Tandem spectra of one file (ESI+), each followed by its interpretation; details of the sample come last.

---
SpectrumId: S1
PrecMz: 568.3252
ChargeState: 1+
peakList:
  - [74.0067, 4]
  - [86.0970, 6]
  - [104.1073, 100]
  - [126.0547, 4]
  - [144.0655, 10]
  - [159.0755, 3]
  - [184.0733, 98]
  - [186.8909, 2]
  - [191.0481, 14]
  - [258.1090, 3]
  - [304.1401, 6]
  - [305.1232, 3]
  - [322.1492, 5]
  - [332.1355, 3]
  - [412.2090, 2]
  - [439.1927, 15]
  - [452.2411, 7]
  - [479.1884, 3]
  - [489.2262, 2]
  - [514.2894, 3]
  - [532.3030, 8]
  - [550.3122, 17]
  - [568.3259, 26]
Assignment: Tentatively the lipid PC 18:1;O2 (C26H50NO10P, [M+H]+). (p = 0.79). Retention 300 s.
Annotated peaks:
  568.3259 precursor
  550.3122 C26H49NO9P+ (loss of H2O)
  532.3030 C26H47NO8P+ (loss of 2 H2O)
  452.2411 C20H39NO8P+ (loss of C6H12O2)
  304.1401 C13H22NO7+
  184.0733 C5H15NO4P+
  144.0655 C6H10NO3+
  126.0547 C6H8NO2+
  104.1073 C5H14NO+
  86.0970 C5H12N+

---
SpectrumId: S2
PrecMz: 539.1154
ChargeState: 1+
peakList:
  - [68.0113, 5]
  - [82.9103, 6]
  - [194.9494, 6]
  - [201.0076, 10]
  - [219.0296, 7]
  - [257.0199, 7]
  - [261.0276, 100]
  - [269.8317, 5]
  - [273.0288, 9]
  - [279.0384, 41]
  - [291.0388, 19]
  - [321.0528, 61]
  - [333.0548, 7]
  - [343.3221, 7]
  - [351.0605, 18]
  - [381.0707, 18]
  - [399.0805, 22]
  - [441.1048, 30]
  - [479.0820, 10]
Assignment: Ranked ion formulas (unconfirmed): C14H29N4O14P2+ 0.34. Retention 113 s.

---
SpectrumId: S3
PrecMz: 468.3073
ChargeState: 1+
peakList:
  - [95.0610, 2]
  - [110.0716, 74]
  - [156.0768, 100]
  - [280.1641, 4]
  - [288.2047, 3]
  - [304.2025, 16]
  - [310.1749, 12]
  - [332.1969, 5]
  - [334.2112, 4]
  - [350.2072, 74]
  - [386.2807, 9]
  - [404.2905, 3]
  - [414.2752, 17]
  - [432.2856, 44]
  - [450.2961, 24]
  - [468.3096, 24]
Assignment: C24H42N3O6+; most likely C24H41N3O6 as [M+H]+. No structure assigned. (p = 0.82). Retention 293 s.
Annotated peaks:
  468.3096 precursor
  450.2961 C24H40N3O5+ (loss of H2O)
  432.2856 C24H38N3O4+ (loss of 2 H2O)
  414.2752 C24H36N3O3+ (loss of 3 H2O)
  386.2807 C23H36N3O2+ (loss of CH6O4)
  350.2072 C18H28N3O4+ (loss of C6H14O2)
  334.2112 C18H28N3O3+ (loss of C6H14O3)
  310.1749 C15H24N3O4+ (loss of C9H18O2)
  304.2025 C17H26N3O2+ (loss of C7H16O4)
  280.1641 C14H22N3O3+ (loss of C10H20O3)
  156.0768 C6H10N3O2+
  110.0716 C5H8N3+

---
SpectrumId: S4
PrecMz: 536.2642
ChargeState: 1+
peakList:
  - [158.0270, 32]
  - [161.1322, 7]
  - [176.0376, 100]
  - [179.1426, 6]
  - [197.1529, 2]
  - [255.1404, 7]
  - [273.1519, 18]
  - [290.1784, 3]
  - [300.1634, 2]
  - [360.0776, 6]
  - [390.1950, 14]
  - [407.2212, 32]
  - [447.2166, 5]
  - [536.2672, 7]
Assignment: Neutral losses: C5H7NO3 to 407.2212. By mass alone: 161.1322 C12H17+. Ranked ion formulas (unconfirmed): C26H43NNaO7S+ 0.15. Retention 285 s.

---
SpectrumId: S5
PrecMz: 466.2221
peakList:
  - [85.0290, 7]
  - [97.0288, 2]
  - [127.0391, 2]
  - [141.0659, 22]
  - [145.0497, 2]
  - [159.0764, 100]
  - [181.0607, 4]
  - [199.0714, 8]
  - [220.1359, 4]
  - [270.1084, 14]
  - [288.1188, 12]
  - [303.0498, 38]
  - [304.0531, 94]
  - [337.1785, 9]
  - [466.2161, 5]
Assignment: By mass alone: 159.0764 C6H11N2O3+, 141.0659 C6H9N2O2+, 85.0290 C4H5O2+. Retention 254 s.

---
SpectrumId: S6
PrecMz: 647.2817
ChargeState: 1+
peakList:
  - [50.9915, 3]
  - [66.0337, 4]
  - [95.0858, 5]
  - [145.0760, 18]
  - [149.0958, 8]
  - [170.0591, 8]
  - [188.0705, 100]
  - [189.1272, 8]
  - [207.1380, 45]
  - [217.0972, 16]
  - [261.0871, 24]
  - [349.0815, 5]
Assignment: By mass alone: 145.0760 C9H9N2+. Ranked ion formulas (unconfirmed): C32H43N2O12+ 0.17. Retention 236 s.

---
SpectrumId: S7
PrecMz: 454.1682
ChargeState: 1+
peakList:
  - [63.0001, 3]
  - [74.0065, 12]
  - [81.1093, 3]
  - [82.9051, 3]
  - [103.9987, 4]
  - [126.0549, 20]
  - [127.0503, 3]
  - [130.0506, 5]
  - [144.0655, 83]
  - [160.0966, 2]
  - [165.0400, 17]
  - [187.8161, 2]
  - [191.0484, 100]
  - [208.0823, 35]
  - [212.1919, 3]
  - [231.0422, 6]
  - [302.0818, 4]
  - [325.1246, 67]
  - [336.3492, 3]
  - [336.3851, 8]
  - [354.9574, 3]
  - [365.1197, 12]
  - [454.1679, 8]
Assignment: Best ion formula, uncertain: C19H29NNaO10+. This ion alone may not settle the call. (p = 0.88). Retention 259 s.
Annotated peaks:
  454.1679 precursor
  365.1197 C16H22NaO8+ (loss of C3H7NO2)
  325.1246 C14H22NaO7+ (loss of C5H7NO3)
  208.0823 C7H14NO6+
  165.0400 C5H9O6+
  144.0655 C6H10NO3+
  130.0506 C5H8NO3+
  126.0549 C6H8NO2+

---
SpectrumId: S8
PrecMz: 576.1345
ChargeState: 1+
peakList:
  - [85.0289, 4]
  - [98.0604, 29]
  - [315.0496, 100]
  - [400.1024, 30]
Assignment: Neutral losses: C6H8O6 to 400.1024. Ranked ion formulas (unconfirmed): C26H26NO14+ 0.87. If C26H26NO14+: peaks explained: 400.1024 C20H18NO8+, 315.0496 C16H11O7+. Retention 280 s.

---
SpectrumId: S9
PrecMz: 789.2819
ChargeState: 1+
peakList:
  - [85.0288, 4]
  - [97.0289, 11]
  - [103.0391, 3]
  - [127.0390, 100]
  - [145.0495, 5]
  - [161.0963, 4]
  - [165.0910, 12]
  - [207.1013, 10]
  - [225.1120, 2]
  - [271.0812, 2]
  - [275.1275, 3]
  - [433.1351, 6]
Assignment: Best ion formula, uncertain: C35H49O20+. This ion alone may not settle the call. (p = 0.66). Retention 287 s.
Annotated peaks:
  433.1351 C18H25O12+
  207.1013 C12H15O3+
  165.0910 C10H13O2+
  161.0963 C11H13O+
  145.0495 C6H9O4+
  127.0390 C6H7O3+
  97.0289 C5H5O2+

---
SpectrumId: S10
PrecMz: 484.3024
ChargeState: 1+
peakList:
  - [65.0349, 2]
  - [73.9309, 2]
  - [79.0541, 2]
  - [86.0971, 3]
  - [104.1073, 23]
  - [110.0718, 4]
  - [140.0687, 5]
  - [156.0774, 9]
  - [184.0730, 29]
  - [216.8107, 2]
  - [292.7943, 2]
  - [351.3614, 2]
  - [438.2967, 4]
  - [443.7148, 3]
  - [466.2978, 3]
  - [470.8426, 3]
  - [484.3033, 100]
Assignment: Tentatively the lipid LPC 14:0;O (C22H46NO8P, [M+H]+). (p = 0.89). Retention 304 s.
Annotated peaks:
  484.3033 precursor
  438.2967 C21H45NO6P+ (loss of CH2O2)
  184.0730 C5H15NO4P+
  104.1073 C5H14NO+
  86.0971 C5H12N+
  79.0541 C6H7+

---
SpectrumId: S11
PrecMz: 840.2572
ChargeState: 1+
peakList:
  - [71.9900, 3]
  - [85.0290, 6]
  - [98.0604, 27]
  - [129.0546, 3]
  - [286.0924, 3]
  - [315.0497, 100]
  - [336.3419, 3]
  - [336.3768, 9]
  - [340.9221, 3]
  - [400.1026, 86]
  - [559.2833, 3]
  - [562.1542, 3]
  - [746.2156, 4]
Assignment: By mass alone: 98.0604 C5H8NO+, 85.0290 C4H5O2+. Retention 252 s.

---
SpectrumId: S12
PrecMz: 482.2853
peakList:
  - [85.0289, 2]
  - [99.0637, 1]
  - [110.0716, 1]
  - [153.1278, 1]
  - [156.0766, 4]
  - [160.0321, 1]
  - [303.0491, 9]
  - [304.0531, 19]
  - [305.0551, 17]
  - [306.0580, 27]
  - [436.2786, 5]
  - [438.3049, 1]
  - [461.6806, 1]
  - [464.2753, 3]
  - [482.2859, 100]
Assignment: Neutral losses: CH2O2 to 436.2786. By mass alone: 156.0766 C6H10N3O2+, 153.1278 C10H17O+, 85.0289 C4H5O2+. Retention 280 s.

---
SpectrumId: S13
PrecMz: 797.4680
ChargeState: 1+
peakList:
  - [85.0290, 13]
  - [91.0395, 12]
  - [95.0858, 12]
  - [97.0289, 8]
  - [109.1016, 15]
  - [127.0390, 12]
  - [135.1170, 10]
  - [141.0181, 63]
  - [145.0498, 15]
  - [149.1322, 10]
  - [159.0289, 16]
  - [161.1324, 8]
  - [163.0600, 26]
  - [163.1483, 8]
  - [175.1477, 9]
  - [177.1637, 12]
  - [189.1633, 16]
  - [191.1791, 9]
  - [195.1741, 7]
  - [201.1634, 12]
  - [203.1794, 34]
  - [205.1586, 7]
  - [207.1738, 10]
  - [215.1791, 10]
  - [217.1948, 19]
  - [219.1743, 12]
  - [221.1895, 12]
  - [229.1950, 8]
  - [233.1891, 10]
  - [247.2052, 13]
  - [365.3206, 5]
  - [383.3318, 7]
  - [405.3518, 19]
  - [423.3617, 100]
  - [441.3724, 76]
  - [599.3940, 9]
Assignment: [M+H]+ of C42H68O14; a weak lead is Soyasaponin III, CC1(C)CC(O)C2(C)CCC3(C)C(=CCC4C5(C)CCC(OC6OC(C(=O)O)C(O)C(O)C6OC6OC(CO)C(O)C(O)C6O)C(C)(CO)C5CCC43C)C2C1 or something close to it. (p = 0.52). Retention 294 s.
Annotated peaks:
  599.3940 C36H55O7+ (loss of C6H14O7)
  441.3724 C30H49O2+
  423.3617 C30H47O+
  405.3518 C30H45+
  383.3318 C27H43O+
  365.3206 C27H41+
  247.2052 C17H27O+
  233.1891 C16H25O+
  229.1950 C17H25+
  221.1895 C15H25O+
  219.1743 C15H23O+
  217.1948 C16H25+
  215.1791 C16H23+
  207.1738 C14H23O+
  205.1586 C14H21O+
  203.1794 C15H23+
  201.1634 C15H21+
  195.1741 C13H23O+
  191.1791 C14H23+
  189.1633 C14H21+
  177.1637 C13H21+
  175.1477 C13H19+
  163.1483 C12H19+
  163.0600 C6H11O5+
  161.1324 C12H17+
  159.0289 C6H7O5+
  149.1322 C11H17+
  145.0498 C6H9O4+
  141.0181 C6H5O4+
  135.1170 C10H15+
  127.0390 C6H7O3+
  109.1016 C8H13+
  97.0289 C5H5O2+
  95.0858 C7H11+
  91.0395 C3H7O3+
  85.0290 C4H5O2+
Chance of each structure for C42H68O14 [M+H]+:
  0.29 Soyasaponin III, CC1(C)CC(O)C2(C)CCC3(C)C(=CCC4C5(C)CCC(OC6OC(C(=O)O)C(O)C(O)C6OC6OC(CO)C(O)C(O)C6O)C(C)(CO)C5CCC43C)C2C1
  0.71 none of these

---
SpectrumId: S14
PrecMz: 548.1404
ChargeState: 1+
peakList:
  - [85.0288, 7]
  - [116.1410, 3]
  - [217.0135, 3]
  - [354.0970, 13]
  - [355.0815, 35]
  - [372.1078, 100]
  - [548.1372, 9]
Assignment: Best ion formula, uncertain: C25H26NO13+. (p = 0.82). Retention 236 s.
Annotated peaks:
  548.1372 precursor
  372.1078 C19H18NO7+ (loss of C6H8O6)
  355.0815 C19H15O7+ (loss of C6H11NO6)
  354.0970 C19H16NO6+ (loss of C6H10O7)
  85.0288 C4H5O2+

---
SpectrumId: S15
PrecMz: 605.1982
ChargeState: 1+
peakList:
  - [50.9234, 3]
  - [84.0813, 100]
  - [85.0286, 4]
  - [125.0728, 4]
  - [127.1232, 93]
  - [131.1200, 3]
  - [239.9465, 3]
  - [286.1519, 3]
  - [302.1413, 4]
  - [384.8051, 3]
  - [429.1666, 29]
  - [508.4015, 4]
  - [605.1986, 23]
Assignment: Neutral losses: C6H8O6 to 429.1666. By mass alone: 127.1232 C7H15N2+, 84.0813 C5H10N+. Possible markers: 84.0813 (lysine or pipecolate immonium). Retention 210 s.

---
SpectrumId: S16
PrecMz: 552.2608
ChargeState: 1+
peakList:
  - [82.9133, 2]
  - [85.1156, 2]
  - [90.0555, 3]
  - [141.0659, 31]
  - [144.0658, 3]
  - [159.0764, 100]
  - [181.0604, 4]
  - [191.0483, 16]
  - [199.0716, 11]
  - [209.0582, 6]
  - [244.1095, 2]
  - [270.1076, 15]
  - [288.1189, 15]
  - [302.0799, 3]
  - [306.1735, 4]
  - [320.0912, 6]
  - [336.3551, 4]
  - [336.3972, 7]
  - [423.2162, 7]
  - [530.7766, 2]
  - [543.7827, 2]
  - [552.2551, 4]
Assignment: Best ion formula, uncertain: C22H43NNaO13+. This ion alone may not settle the call. Some main peaks are unassigned, so the spectrum may be mixed. Retention 252 s.

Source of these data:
Source: Phaseolus vulgaris
MS platform: Orbitrap Fusion
Run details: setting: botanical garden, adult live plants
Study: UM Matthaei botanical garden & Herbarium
